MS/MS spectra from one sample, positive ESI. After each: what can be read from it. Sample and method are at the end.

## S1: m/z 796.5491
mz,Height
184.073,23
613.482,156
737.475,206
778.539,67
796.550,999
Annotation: Tentatively the lipid PC 34:2;O (C42H80NO9P, [M+Na]+). Another ion of the same compound would help confirm this. It comes off at 4.4 min.
Annotated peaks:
- 737.475 C39H71NaO9P+ (loss of C3H9N)
- 778.539 C42H78NNaO8P+ (loss of H2O)
- 796.550 precursor

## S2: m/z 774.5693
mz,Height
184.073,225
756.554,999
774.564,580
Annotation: Probably PC 34:2;O, C42H80NO9P, as [M+H]+. It comes off at 4.4 min.
Annotated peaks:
- 184.073 C9H12O4+•
- 756.554 C42H79NO8P+ (loss of H2O)
- 774.564 precursor

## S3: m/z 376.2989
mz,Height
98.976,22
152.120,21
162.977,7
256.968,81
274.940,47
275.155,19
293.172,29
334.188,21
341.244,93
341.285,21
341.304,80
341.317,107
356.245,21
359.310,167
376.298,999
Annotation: Ion formula C22H43KNO+; adduct and structure open. Another ion of the same compound would help confirm this. It comes off at 4.5 min.

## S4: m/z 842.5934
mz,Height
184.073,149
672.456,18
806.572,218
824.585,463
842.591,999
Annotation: Neutral losses: H2O to 824.585, 2 H2O to 806.572. Formula: undetermined. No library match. It comes off at 4.5 min.

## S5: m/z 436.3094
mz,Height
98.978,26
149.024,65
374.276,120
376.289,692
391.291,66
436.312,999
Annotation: Neutral losses: C2H4O2 to 376.289. Candidate ion formulas, none certain: C22H46NO5S+, score 0.20. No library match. It comes off at 4.5 min.

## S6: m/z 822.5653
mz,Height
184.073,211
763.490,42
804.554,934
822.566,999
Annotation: Probably PC 38:6;O, C46H80NO9P, as [M+H]+. It comes off at 4.6 min.
Annotated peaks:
- 184.073 C5H15NO4P+
- 763.490 C43H72O9P+ (loss of C3H9N)
- 804.554 C46H79NO8P+ (loss of H2O)
- 822.566 precursor

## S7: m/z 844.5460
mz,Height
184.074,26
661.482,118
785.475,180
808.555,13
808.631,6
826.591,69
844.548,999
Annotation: Probably PC 38:6;O, C46H80NO9P, as [M+Na]+. It comes off at 4.6 min.
Annotated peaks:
- 785.475 C43H71NaO9P+ (loss of C3H9N)
- 808.555 C45H79NO9P+ (loss of CHNa)
- 844.548 precursor

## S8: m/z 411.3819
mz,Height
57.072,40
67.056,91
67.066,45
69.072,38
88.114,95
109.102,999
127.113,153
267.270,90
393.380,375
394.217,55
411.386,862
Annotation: Ion formula probably C26H51O3+. This scan alone may not settle the call. It comes off at 4.6 min.
Annotated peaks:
- 109.102 C8H13+
- 127.113 C8H15O+
- 267.270 C18H35O+
- 411.386 precursor

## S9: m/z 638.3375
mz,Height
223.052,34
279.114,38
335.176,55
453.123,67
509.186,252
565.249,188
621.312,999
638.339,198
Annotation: Ion formula probably C33H54NO7P2+. It comes off at 4.6 min.
Candidates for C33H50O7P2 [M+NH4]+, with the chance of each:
- CC(C)(C)c1ccc(OP2OCC3(CO2)COP(=O)(Oc2ccc(C(C)(C)C)cc2C(C)(C)C)OC3)c(C(C)(C)C)c1, p=0.39
- something else, p=0.61
Annotated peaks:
- 335.176 C12H33O6P2+
- 453.123 C21H27O7P2+
- 509.186 C25H35O7P2+
- 565.249 C29H43O7P2+ (loss of C4H11N)
- 621.312 C33H51O7P2+ (loss of NH3)
- 638.339 precursor

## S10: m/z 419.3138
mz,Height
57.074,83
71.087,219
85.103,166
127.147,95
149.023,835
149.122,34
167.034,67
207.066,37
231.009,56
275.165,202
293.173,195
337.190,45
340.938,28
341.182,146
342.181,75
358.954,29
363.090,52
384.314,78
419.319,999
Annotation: Ion formula probably C26H43O4+. This scan alone may not settle the call. It comes off at 4.6 min.
Candidates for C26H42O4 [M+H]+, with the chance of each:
- Diisononyl phthalate, CC(C)CCCCCCOC(=O)c1ccccc1C(=O)OCCCCCCC(C)C, p=0.18
- bis(4,5-dimethylheptyl) benzene-1,2-dicarboxylate, CCC(C)C(C)CCCOC(=O)c1ccccc1C(=O)OCCCC(C)C(C)CC, p=0.04
- Bis(3,5,5-trimethylhexyl) phthalate, CC(CCOC(=O)c1ccccc1C(=O)OCCC(C)CC(C)(C)C)CC(C)(C)C, p=0.03
- something else, p=0.75
Annotated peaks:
- 149.023 C8H5O3+
- 167.034 C8H7O4+
- 207.066 C11H11O4+
- 275.165 C17H23O3+
- 419.319 precursor

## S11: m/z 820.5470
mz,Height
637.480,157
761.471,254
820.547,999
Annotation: C44H80NNaO9P+; most likely C44H80NO9P as [M+Na]+. No structure assigned. Likely class: Glycerophospholipids. It comes off at 4.7 min.
Annotated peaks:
- 761.471 C41H71NaO9P+ (loss of C3H9N)
- 820.547 precursor

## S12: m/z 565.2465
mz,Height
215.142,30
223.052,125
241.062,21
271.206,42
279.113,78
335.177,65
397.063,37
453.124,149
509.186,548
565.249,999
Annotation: Ion formula probably C29H43O7P2+. It comes off at 4.7 min.
Annotated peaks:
- 223.052 C11H12O3P+
- 271.206 C19H27O+
- 279.113 C8H25O6P2+
- 397.063 C17H19O7P2+
- 453.124 C21H27O7P2+
- 509.186 C25H35O7P2+ (loss of C4H8)
- 565.249 precursor

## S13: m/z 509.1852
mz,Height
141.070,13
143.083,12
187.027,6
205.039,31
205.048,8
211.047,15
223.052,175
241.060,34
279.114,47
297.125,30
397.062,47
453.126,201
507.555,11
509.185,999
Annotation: Likely metal adduct ion. It comes off at 4.7 min.

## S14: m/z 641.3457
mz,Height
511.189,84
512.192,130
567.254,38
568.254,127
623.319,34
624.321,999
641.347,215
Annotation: Neutral losses: NH3 to 624.321. Candidate ion formulas, none certain: C36H53N2O4S2+, score 0.38; C30H54N2NaO9S+, score 0.38. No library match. It comes off at 4.8 min.

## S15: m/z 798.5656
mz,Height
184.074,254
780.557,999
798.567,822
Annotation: C44H81NO9P+; most likely C44H80NO9P as [M+H]+. No structure assigned. Likely class: Glycerophospholipids. It comes off at 4.8 min.
Annotated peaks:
- 184.074 C5H15NO4P+
- 780.557 C44H79NO8P+ (loss of H2O)
- 798.567 precursor

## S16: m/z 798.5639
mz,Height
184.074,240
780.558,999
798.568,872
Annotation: C44H81NO9P+; most likely C44H80NO9P as [M+H]+. No structure assigned. Likely class: Glycerophospholipids. It comes off at 5.0 min.
Annotated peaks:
- 184.074 C5H15NO4P+
- 780.558 C44H79NO8P+ (loss of H2O)
- 798.568 precursor

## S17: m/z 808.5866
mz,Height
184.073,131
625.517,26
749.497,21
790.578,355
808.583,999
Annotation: C46H83NO8P+; most likely C46H82NO8P as [M+H]+. No structure assigned. Likely class: Glycerophospholipids. It comes off at 5.0 min.
Annotated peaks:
- 184.073 C9H12O4+•
- 625.517 C34H74O7P+
- 790.578 C46H81NO7P+ (loss of H2O)
- 808.583 precursor

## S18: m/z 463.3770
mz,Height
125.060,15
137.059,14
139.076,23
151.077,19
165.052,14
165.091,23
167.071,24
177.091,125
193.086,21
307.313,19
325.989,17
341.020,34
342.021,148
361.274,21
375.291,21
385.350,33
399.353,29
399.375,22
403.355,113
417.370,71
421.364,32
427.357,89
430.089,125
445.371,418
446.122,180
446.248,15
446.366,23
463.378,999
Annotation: Ion formula probably C29H51O4+. It comes off at 5.0 min.

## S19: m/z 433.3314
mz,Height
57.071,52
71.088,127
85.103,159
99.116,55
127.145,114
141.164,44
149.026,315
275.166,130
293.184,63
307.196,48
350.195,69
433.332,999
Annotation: Ion formula C27H45O4+; adduct and structure open. This scan alone may not settle the call. It comes off at 5.1 min.

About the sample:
Species named by the depositors: Homo sapiens
Study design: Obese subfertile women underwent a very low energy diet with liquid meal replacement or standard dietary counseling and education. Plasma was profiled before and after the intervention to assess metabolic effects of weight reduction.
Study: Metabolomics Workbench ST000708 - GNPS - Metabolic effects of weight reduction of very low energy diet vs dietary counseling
Keywords: Metabolomics Workbench, ST000708, MS analysis
